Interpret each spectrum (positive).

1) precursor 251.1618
131.0856[5] = C10H11+ (C3H13NaO3 lost)
145.1011[7]
159.1167[5] = C12H15+ (CH9NaO3 lost)
173.1325[17] = C13H17+ (H7NaO3 lost)
191.1066[4]
191.1430[9] = C13H19O+ (H5NaO2 lost)
205.1587[4]
219.1379[29]
233.1533[10]
251.1620[100] = C13H24NaO3+ precursor
Annotation: Likely formula C13H24O3 ([M+Na]+, ion C13H24NaO3+). This ion alone may not settle the call. Estimated probability 0.89. RT = 9.5 min

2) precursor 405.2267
95.0860[41] = C7H11+
107.0858[43] = C8H11+
109.0651[38] = C7H9O+
119.0858[37] = C9H11+
121.1014[47]
133.1012[41]
145.1013[43]
328.0137[47]
332.1332[54]
405.2294[100] = C23H33O6+ precursor
Annotation: Likely formula C23H32O6 ([M+H]+, ion C23H33O6+). Estimated probability 0.83. RT = 9.5 min

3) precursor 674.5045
95.0861[3]
97.0655[4] = C6H9O+
99.0810[6] = C6H11O+
101.0966[4] = C6H13O+
107.0859[3]
115.0756[17] = C6H11O2+
117.0913[100] = C6H13O2+
121.1017[3]
175.1329[41] = C9H19O3+
233.1744[17] = C12H25O4+
Annotation: [M+NH4]+ of C33H68O12; best candidate, uncertain: PPG (11), CC(O)COC(C)COC(C)COC(C)COC(C)COC(C)COC(C)COC(C)COC(C)COC(C)COC(C)CO. Likely class: Organooxygen compounds. Estimated probability 0.68. RT = 9.5 min.
Structure candidates for C33H68O12 [M+NH4]+, most likely first: PPG (11), CC(O)COC(C)COC(C)COC(C)COC(C)COC(C)COC(C)COC(C)COC(C)COC(C)COC(C)CO 0.68; none of these 0.32

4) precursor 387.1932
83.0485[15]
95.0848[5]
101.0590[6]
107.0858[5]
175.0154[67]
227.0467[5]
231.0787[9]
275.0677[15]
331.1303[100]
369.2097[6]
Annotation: Best ion formula, uncertain: C21H27N2O5+. RT = 9.5 min

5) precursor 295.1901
85.0289[74] = C4H5O2+
101.0237[34] = C4H5O3+ (C13H22O lost)
133.1012[16]
139.1117[21] = C9H15O+ (C8H12O3 lost)
175.1117[36] = C12H15O+ (C5H12O3 lost)
193.1223[32] = C12H17O2+ (C5H10O2 lost)
203.1065[16]
221.1170[100] = C13H17O3+ (C4H10O lost)
239.1274[22] = C13H19O4+ (C4H8 lost)
295.1925[23] = C17H27O4+ precursor
Annotation: Likely formula C17H26O4 ([M+H]+, ion C17H27O4+). Estimated probability 0.86. RT = 9.6 min

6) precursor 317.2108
107.0859[35] = C8H11+
133.1014[33]
135.0805[35]
187.1117[32] = C13H15O+ (C7H14O2 lost)
257.1533[35] = C17H21O2+ (C3H8O lost)
271.1696[38] = C18H23O2+ (C2H6O lost)
271.2056[45] = C19H27O+ (CH2O2 lost)
299.1643[56]
299.2009[58] = C20H27O2+ (H2O lost)
317.2112[100] = C20H29O3+ precursor
Annotation: Likely formula C20H28O3 ([M+H]+, ion C20H29O3+). Estimated probability 0.71. RT = 9.6 min

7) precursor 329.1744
119.0858[15] = C9H11+
133.1012[16]
145.1011[20]
227.1067[15] = C15H15O2+ (C5H10O2 lost)
269.1538[28] = C18H21O2+ (C2H4O2 lost)
283.1691[45] = C19H23O2+ (CH2O2 lost)
311.1644[47] = C20H23O3+ (H2O lost)
311.2008[16]
312.1895[21]
329.1743[100] = C20H25O4+ precursor
Annotation: Ion formula C20H25O4+; adduct and structure open. This scan alone may not settle the call. Estimated probability 0.97. RT = 9.6 min

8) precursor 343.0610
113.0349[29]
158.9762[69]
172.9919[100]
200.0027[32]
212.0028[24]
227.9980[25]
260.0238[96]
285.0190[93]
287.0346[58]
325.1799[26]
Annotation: Small ions: 113.0349 C4H5N2O2+. Ranked ion formulas (unconfirmed): C15H17Cl2N2O3+ (score 0.41, explains 81%). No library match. RT = 9.6 min

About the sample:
Source given for the study: environmental samples
Acquired on: Q Exactive
Preparation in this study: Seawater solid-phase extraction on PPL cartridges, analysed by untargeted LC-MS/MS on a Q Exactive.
Extract: PPL solid-phase extraction
Material: coastal sea water DOM
Data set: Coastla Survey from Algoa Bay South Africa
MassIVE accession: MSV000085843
